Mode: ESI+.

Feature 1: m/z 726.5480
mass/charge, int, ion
252.231, 14, C16H30NO+
276.269, 35, C19H34N+
348.290, 6, C22H38NO2+
482.468, 10, 
498.463, 8, C34H60NO+
510.465, 32, 
528.475, 37, C35H62NO2+
530.488, 8, C35H64NO2+
546.486, 53, C35H64NO3+
645.625, 21, 
649.649, 19, 
667.654, 10, 
681.647, 14, 
708.540, 100, C41H74NO8+ loss of H2O
Call: Probably HexCer 35:3;O3, C41H75NO9, as [M+H]+. (p = 0.86). Observed at 631 s.

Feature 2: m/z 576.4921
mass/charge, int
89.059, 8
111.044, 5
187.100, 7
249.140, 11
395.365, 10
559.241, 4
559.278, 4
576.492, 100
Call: Ion formula probably C34H67NNaO4+. This ion alone may not settle the call. Observed at 631 s.

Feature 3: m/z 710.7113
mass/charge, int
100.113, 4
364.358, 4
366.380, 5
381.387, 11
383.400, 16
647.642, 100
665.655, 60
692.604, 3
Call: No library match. Formula candidates: C44H92N3O3+ (score 0.26, explains 93%). Neutral losses: C2H7N to 665.655. Observed at 632 s.

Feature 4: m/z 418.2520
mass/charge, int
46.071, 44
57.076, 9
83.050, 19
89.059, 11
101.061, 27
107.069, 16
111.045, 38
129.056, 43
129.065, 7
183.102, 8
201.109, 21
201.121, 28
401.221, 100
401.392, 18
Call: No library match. No formula scored well. Fragments with one fitting formula: 107.069 C4H11O3+, 101.061 C5H9O2+, 89.059 C4H9O2+. Observed at 632 s.

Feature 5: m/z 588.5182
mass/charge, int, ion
252.270, 13, C17H34N+
264.271, 18, C18H34N+
265.253, 11, C18H33O+
282.281, 29, C18H36NO+
300.293, 12, 
340.294, 3, 
522.492, 17, C33H64NO3+ loss of CH6O3
534.488, 10, C34H64NO3+ loss of 3 H2O
552.461, 5, 
552.495, 22, C34H66NO4+ loss of 2 H2O
570.505, 100, C34H68NO5+ loss of H2O
570.562, 5, 
571.395, 4, 
588.519, 80, C34H70NO6+ (precursor)
Call: Ion formula probably C34H70NO6+. (p = 0.68). Observed at 632 s.

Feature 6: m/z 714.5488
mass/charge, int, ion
233.230, 8, 
262.253, 67, C18H32N+
276.269, 12, C19H34N+
382.379, 11, 
384.398, 10, 
386.340, 8, C26H44NO+
504.480, 13, C33H62NO2+
516.477, 48, C34H62NO2+
518.495, 12, C34H64NO2+
534.486, 48, C34H64NO3+
649.651, 8, 
678.598, 7, 
696.538, 100, C40H74NO8+ loss of H2O
696.618, 20, 
Call: A weak lead: HexCer 34:2;O3, C40H75NO9, [M+H]+. (p = 0.58). Observed at 632 s.

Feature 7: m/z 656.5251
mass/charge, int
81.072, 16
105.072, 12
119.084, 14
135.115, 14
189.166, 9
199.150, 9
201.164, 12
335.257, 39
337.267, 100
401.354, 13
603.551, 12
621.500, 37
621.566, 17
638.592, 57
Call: Ion formula probably C41H70NO5+. Some main peaks are unassigned, so the spectrum may be mixed. Observed at 633 s.

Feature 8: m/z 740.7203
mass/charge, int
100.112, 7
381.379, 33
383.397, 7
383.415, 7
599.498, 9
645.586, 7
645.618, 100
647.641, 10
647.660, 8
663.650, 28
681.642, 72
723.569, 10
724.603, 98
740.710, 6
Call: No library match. No formula scored well. Neutral losses: C3H9N to 681.642. Fragments with one fitting formula: 100.112 C6H14N+. Observed at 633 s.

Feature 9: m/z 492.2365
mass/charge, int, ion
91.054, 12, C7H7+
105.070, 26, C8H9+
107.049, 29, C7H7O+
121.064, 15, C8H9O+
133.063, 49, C9H9O+
145.065, 34, C10H9O+
159.080, 24, C11H11O+
163.075, 71, C10H11O2+
171.078, 15, 
177.094, 10, 
189.092, 19, C12H13O2+
325.143, 17, C20H21O4+
457.201, 17, C29H29O5+ loss of H2O + NH3
492.233, 100, C29H34NO6+ (precursor)
Call: C29H34NO6+; most likely C29H30O6 as [M+NH4]+. No structure assigned. (p = 0.95). Observed at 633 s.
Structure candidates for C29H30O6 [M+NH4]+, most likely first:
- c1ccc(OCC2CO2)c(Cc2cccc(Cc3ccccc3OCC3CO3)c2OCC2CO2)c1, p=9%
- CC(c1ccc(OCC2CO2)cc1)(c1ccc(OCC2CO2)cc1)c1ccc(OCC2CO2)cc1, p=6%
- c1cc(OCC2CO2)ccc1Cc1ccc(Cc2ccc(OCC3CO3)cc2)c(OCC2CO2)c1, p=4%
- something else, p=81%

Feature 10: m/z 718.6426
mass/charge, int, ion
355.298, 4, 
367.300, 2, 
384.325, 33, 
401.351, 31, C26H45N2O+
665.595, 100, C44H77N2O2+ loss of 2 H2O + NH3
683.605, 26, C44H79N2O3+ loss of H2O + NH3
701.616, 51, C44H81N2O4+ loss of NH3
Call: C44H84N3O4+; most likely C44H80N2O4 as [M+NH4]+. No structure assigned. (p = 0.72). Observed at 633 s.
Structure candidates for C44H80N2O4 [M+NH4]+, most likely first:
- CCCCCCC(O)CCCCCCCCCCC(=O)NCc1cccc(CNC(=O)CCCCCCCCCCC(O)CCCCCC)c1, p=30%
- CCCCCCC(O)CCCCCCCCCCC(=O)NCc1ccc(CNC(=O)CCCCCCCCCCC(O)CCCCCC)cc1, p=8%
- something else, p=62%

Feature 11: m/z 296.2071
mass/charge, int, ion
45.038, 45, 
55.056, 12, C4H7+
57.072, 27, 
73.030, 100, 
89.060, 74, C4H9O2+
101.097, 33, C6H13O+
107.071, 11, C4H11O3+
117.089, 9, C6H13O2+
133.088, 27, 
145.122, 44, C8H17O2+
177.114, 11, 
195.118, 10, 
251.187, 75, C12H27O5+ loss of CH3NO
279.179, 13, C13H27O6+ loss of NH3
Call: Ion formula C13H30NO6+; adduct and structure open. (p = 0.93). Observed at 634 s.

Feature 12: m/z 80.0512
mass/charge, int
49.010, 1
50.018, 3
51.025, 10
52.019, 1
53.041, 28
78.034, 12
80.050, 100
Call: Ion formula C5H6N+; adduct and structure open. Observed at 634 s.

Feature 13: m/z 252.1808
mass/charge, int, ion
45.037, 16, 
55.055, 6, C4H7+
57.071, 7, C4H9+
67.059, 3, 
73.030, 100, C3H5O2+
83.082, 3, 
89.060, 27, C4H9O2+
101.097, 15, C6H13O+
133.086, 11, C6H13O3+
145.133, 10, 
150.061, 5, 
151.097, 7, C6H15O4+
196.058, 9, 
207.160, 14, C10H23O4+ loss of CH3NO
Call: [M+NH4]+ of C11H22O5; best candidate, uncertain: 2-[2-(2-butoxyethoxy)ethoxy]ethyl formate, CCCCOCCOCCOCCOC=O. Likely class: Carboxylic acids and derivatives. (p = 0.59). Observed at 635 s.
Structure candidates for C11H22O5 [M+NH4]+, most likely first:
- 2-[2-(2-butoxyethoxy)ethoxy]ethyl formate, CCCCOCCOCCOCCOC=O, p=59%
- something else, p=41%

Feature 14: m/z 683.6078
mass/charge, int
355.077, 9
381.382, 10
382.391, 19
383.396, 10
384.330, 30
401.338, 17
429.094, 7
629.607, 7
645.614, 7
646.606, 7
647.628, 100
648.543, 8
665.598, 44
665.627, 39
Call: Ion formula probably C44H79N2O3+. This ion alone may not settle the call. Observed at 635 s.

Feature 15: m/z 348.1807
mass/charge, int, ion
91.057, 11, 
105.070, 56, C8H9+
107.050, 31, C7H7O+
115.053, 8, C9H7+
121.024, 7, 
121.066, 16, C8H9O+
131.053, 8, 
133.066, 100, 
135.082, 8, C9H11O+
147.081, 8, C10H11O+
163.075, 21, C10H11O2+
181.085, 17, C10H13O3+
207.097, 17, 
313.137, 8, 
Call: C19H26NO5+; most likely C19H22O5 as [M+NH4]+. No structure assigned. (p = 0.74). Observed at 636 s.
Structure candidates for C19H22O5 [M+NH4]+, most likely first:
- OCC(O)COc1ccc(Cc2ccc(OCC3CO3)cc2)cc1, p=13%
- OCC(O)COc1ccccc1Cc1ccccc1OCC1CO1, p=6%
- OCC(O)COc1ccccc1Cc1ccc(OCC2CO2)cc1, p=5%
- something else, p=76%

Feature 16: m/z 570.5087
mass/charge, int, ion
60.047, 3, 
109.103, 3, 
262.249, 22, 
263.232, 3, 
272.259, 5, C16H34NO2+
280.263, 20, C18H34NO+
298.280, 9, 
314.264, 3, 
504.473, 3, 
516.462, 3, 
516.487, 3, 
534.487, 25, C34H64NO3+ loss of 2 H2O
552.494, 100, C34H66NO4+ loss of H2O
570.504, 68, C34H68NO5+ (precursor)
Call: A weak lead: Cer 34:1;O4, C34H67NO5, [M+H]+. (p = 0.64). Observed at 637 s.

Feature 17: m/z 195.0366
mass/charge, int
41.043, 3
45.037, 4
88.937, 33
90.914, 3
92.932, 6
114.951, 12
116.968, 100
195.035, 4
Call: Likely inorganic or metal-containing ion. (p = 0.80). Observed at 637 s.

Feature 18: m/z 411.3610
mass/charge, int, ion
55.056, 6, 
69.071, 9, C5H9+
81.070, 8, C6H9+
83.086, 30, C6H11+
95.086, 3, C7H11+
97.065, 21, C6H9O+
97.101, 5, C7H13+
107.086, 4, C8H11+
109.064, 20, C7H9O+
135.116, 4, C10H15+
161.096, 5, C11H13O+
175.111, 5, C12H15O+
275.271, 5, C20H35+
411.360, 100, C29H47O+ (precursor)
Call: [M+H]+ of C29H46O; best candidate, uncertain: Stigmasta-4,22-dien-3-one, CCC(C=CC(C)C1CCC2C3CCC4=CC(=O)CCC4(C)C3CCC12C)C(C)C. Likely class: Steroids and steroid derivatives. (p = 0.55). Observed at 638 s.
Structure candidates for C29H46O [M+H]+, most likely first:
- Stigmasta-4,22-dien-3-one, CCC(C=CC(C)C1CCC2C3CCC4=CC(=O)CCC4(C)C3CCC12C)C(C)C, p=55%
- something else, p=45%

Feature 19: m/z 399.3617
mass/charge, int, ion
79.055, 3, C6H7+
81.070, 5, C6H9+
83.050, 3, C5H7O+
95.087, 5, C7H11+
97.065, 39, C6H9O+
107.086, 4, C8H11+
109.065, 45, C7H9O+
123.079, 6, C8H11O+
135.119, 3, 
159.117, 4, C12H15+
187.147, 3, C14H19+
199.148, 3, C15H19+
381.351, 11, C28H45+ loss of H2O
399.361, 100, C28H47O+ (precursor)
Call: [M+H]+ of C28H46O; best candidate, uncertain: campest-4-en-3-one, CC(C)C(C)CCC(C)C1CCC2C3CCC4=CC(=O)CCC4(C)C3CCC12C. Likely class: Steroids and steroid derivatives. (p = 0.69). Observed at 638 s.
Structure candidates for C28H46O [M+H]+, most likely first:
- campest-4-en-3-one, CC(C)C(C)CCC(C)C1CCC2C3CCC4=CC(=O)CCC4(C)C3CCC12C, p=69%
- CCC(C)CCCC(C)C1CCC2C3CCC4=CC(=O)CCC4(C)C3CCC12C, p=3%
- something else, p=28%

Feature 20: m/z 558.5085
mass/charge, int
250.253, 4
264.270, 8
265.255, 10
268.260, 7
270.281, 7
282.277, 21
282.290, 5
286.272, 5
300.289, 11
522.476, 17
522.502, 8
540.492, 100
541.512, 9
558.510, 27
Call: Ion formula C33H68NO5+; adduct and structure open. This ion alone may not settle the call. Observed at 638 s.

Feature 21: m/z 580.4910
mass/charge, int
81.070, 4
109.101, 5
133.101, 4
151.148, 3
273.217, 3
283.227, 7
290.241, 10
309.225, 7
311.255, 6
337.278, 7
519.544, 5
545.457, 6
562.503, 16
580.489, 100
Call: Ion formula probably C35H66NO5+. Observed at 639 s.

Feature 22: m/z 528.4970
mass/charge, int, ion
69.076, 3, 
83.087, 3, 
89.059, 2, 
109.102, 2, 
205.199, 2, 
240.270, 5, C16H34N+
252.267, 12, C17H34N+
258.240, 9, C15H32NO2+
270.281, 17, C17H36NO+
492.483, 11, 
510.490, 100, C32H64NO3+ loss of H2O
511.379, 3, 
528.497, 28, C32H66NO4+ (precursor)
Call: A weak lead: Cer 32:0;O3, C32H65NO4, [M+H]+. (p = 0.60). Observed at 640 s.

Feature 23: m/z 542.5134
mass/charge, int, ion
69.068, 4, 
89.061, 4, 
133.082, 3, 
249.257, 5, C18H33+
265.255, 4, 
265.263, 6, 
266.290, 9, 
284.294, 6, C18H38NO+
463.379, 5, 
506.471, 5, 
506.499, 7, 
510.481, 5, 
524.501, 100, C33H66NO3+ loss of H2O
525.413, 12, 
Call: Ion formula probably C33H68NO4+. (p = 0.71). Observed at 640 s.

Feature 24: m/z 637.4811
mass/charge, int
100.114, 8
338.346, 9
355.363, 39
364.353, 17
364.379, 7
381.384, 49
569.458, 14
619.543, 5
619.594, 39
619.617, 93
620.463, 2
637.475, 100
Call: Ion formula C39H66NaO5+; adduct and structure open. This ion alone may not settle the call. Observed at 640 s.

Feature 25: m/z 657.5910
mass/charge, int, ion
105.069, 6, C8H9+
112.076, 2, 
131.084, 3, 
312.289, 3, 
358.312, 43, C24H40NO+
375.329, 15, 
375.344, 3, 
384.326, 28, C26H42NO+
401.351, 22, C26H45N2O+
621.576, 5, C42H73N2O+ loss of 2 H2O
639.577, 100, C42H75N2O2+ loss of H2O
657.590, 20, C42H77N2O3+ (precursor)
Call: C42H77N2O3+; most likely C42H76N2O3 as [M+H]+. No structure assigned. (p = 0.85). Observed at 640 s.

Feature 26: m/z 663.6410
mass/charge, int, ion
81.072, 3, 
100.112, 7, C6H14N+
117.144, 8, 
195.039, 5, 
358.309, 27, C24H40NO+
381.387, 70, C24H49N2O+
645.603, 55, 
645.636, 100, 
663.642, 77, C42H83N2O3+ (precursor)
Call: Ion formula probably C42H83N2O3+. This ion alone may not settle the call. (p = 0.65). Observed at 640 s.

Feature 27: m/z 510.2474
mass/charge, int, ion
107.050, 53, C7H7O+
119.049, 21, C8H7O+
133.064, 100, C9H9O+
145.064, 88, C10H9O+
147.083, 30, 
163.075, 94, C10H11O2+
171.080, 25, C12H11O+
181.087, 18, C10H13O3+
238.252, 32, 
250.249, 56, 
264.274, 80, 
277.124, 32, C19H17O2+
325.137, 29, 
492.471, 48, 
Call: Ion formula probably C29H36NO7+. A better scan would help confirm this. (p = 0.76). Observed at 641 s.

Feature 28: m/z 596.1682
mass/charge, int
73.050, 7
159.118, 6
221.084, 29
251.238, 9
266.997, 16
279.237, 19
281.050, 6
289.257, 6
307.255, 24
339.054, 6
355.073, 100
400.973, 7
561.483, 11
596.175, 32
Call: Likely siloxane background ion. A better scan would help confirm this. (p = 0.93). Observed at 641 s.

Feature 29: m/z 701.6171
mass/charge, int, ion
105.071, 2, 
117.071, 2, 
131.086, 2, 
355.300, 6, C25H39O+
367.297, 3, 
384.326, 50, C26H42NO+
401.352, 40, C26H45N2O+
665.595, 100, C44H77N2O2+ loss of 2 H2O
666.597, 10, 
683.607, 23, C44H79N2O3+ loss of H2O
701.618, 32, C44H81N2O4+ (precursor)
Call: [M+H]+ of C44H80N2O4; a weak lead is CCCCCCC(O)CCCCCCCCCCC(=O)NCc1cccc(CNC(=O)CCCCCCCCCCC(O)CCCCCC)c1 or something close to it. Likely class: Fatty Acyls. (p = 0.55). Observed at 642 s.
Structure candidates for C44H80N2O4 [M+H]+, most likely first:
- CCCCCCC(O)CCCCCCCCCCC(=O)NCc1cccc(CNC(=O)CCCCCCCCCCC(O)CCCCCC)c1, p=55%
- CCCCCCC(O)CCCCCCCCCCC(=O)NCc1ccc(CNC(=O)CCCCCCCCCCC(O)CCCCCC)cc1, p=5%
- something else, p=40%

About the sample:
Source given for the study: unidentified soil organisms
MS platform: TripleTOF 5600
Study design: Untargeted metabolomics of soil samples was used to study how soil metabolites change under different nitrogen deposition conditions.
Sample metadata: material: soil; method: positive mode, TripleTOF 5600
Dataset: Nitrogen deposition soil samples
